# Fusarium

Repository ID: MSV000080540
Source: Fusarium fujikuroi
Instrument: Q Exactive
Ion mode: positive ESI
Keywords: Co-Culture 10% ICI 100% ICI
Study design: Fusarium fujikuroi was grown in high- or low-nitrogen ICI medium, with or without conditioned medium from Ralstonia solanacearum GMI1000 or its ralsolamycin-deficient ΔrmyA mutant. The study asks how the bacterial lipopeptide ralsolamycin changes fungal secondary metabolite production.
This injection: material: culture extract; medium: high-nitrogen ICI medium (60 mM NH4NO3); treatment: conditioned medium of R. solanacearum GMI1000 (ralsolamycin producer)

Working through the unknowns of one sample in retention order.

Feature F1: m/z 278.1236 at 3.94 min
# 4-15%
59.0502 [C3H7O+] / 69.0709 [C5H9+] / 87.0449 [C4H7O2+] / 101.0604 [C5H9O2+] / 104.0349 / 105.0552 [C4H9O3+] / 115.0758 [C6H11O2+] / 120.0812 / 129.0551 [C6H9O3+] / 144.0736 / 149.0235 [C8H5O3+] / 157.0860 [C8H13O3+] / 164.0457 / 166.0476 / 166.0866 [C9H12NO2+] / 215.0915 [C10H15O5+ (CH5NO2 lost)] / 232.1278 / 243.0860 / 245.1383 / 252.1017
# 15-50%
73.0658 [C4H9O+] / 101.0240 [C4H5O3+] / 107.0497 [C7H7O+] / 173.0811 [C8H13O4+] / 231.1243
# 50-100%
143.0706
Assignment: Best ion formula, uncertain: C11H20NO7+. A better scan would help confirm this.

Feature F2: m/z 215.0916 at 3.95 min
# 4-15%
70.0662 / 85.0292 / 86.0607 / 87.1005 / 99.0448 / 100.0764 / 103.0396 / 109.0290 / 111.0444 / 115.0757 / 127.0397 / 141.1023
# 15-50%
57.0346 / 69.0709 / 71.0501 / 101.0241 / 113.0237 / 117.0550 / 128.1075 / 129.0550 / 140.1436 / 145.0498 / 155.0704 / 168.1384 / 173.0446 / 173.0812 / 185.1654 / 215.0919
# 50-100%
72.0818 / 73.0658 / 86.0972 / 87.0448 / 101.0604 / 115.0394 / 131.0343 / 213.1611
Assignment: Mass differences fit C2H2O to 173.0812, C3H6 to 173.0446, C2H4O2 to 155.0704. Fragments with one fitting formula: 129.0550 C6H9O3+, 127.0397 C6H7O3+, 117.0550 C5H9O3+, 115.0757 C6H11O2+, 115.0394 C5H7O3+, 113.0237 C5H5O3+, 111.0444 C6H7O2+, 109.0290 C6H5O2+, 103.0396 C4H7O3+, 101.0604 C5H9O2+, 101.0241 C4H5O3+, 99.0448 C5H7O2+, 87.0448 C4H7O2+, 86.0607 C4H8NO+, 85.0292 C4H5O2+.

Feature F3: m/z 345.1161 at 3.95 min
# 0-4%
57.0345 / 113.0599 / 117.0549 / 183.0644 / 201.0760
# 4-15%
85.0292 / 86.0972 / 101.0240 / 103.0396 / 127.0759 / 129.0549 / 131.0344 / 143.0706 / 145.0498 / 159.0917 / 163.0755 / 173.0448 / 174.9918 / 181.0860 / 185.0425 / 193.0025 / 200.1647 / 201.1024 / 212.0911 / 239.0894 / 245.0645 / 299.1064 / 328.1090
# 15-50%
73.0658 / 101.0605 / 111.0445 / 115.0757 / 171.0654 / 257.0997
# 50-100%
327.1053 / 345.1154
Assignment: Fragments with one fitting formula: 159.0917 C10H11N2+, 131.0344 C5H7O4+, 129.0549 C6H9O3+, 127.0759 C7H11O2+, 115.0757 C6H11O2+, 111.0445 C6H7O2+, 103.0396 C4H7O3+, 101.0605 C5H9O2+, 101.0240 C4H5O3+, 86.0972 C5H12N+, 85.0292 C4H5O2+. Formula candidates: C13H22NaO9+ 0.19.

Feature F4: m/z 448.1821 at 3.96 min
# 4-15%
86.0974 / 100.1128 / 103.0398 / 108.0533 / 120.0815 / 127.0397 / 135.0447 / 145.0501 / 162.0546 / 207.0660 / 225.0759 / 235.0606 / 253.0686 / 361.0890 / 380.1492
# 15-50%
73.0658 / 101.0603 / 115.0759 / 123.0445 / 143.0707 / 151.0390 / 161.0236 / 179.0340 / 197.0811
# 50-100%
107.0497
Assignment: Fragments with one fitting formula: 145.0501 C6H9O4+, 127.0397 C6H7O3+, 123.0445 C7H7O2+, 120.0815 C8H10N+, 115.0759 C6H11O2+, 107.0497 C7H7O+, 103.0398 C4H7O3+, 101.0603 C5H9O2+, 100.1128 C6H14N+, 86.0974 C5H12N+.

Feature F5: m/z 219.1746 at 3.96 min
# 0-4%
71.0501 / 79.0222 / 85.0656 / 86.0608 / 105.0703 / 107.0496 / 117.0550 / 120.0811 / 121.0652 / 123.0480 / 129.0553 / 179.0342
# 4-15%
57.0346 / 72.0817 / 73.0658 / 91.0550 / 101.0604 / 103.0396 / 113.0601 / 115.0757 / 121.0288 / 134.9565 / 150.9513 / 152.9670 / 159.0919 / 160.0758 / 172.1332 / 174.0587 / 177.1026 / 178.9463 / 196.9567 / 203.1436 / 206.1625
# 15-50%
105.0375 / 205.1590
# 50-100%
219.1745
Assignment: Fragments with one fitting formula: 121.0652 C8H9O+, 107.0496 C7H7O+, 105.0703 C8H9+, 91.0550 C7H7+, 85.0656 C5H9O+, 71.0501 C4H7O+.

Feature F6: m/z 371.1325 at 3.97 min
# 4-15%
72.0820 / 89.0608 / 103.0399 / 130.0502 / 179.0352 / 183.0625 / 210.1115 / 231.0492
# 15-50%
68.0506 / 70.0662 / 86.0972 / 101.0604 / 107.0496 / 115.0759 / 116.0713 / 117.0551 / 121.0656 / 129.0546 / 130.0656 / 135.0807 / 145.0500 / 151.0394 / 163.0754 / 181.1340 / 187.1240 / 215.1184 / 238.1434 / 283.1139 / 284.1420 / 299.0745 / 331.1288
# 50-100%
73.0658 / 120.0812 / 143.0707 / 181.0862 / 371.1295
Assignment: Fragments with one fitting formula: 135.0807 C9H11O+, 130.0656 C9H8N+, 130.0502 C5H8NO3+, 121.0656 C8H9O+, 120.0812 C8H10N+, 117.0551 C5H9O3+, 116.0713 C5H10NO2+, 115.0759 C6H11O2+, 107.0496 C7H7O+, 103.0399 C4H7O3+, 101.0604 C5H9O2+, 86.0972 C5H12N+.

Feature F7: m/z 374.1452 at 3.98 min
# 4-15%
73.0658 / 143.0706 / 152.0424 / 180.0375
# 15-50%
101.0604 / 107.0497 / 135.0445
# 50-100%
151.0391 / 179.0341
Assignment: Fragments with one fitting formula: 107.0497 C7H7O+, 101.0604 C5H9O2+.

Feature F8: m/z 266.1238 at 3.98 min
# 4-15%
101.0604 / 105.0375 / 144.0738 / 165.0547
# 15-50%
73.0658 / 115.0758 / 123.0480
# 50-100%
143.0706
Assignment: Fragments with one fitting formula: 115.0758 C6H11O2+, 101.0604 C5H9O2+. Formula candidates: C10H20NO7+ 0.18.
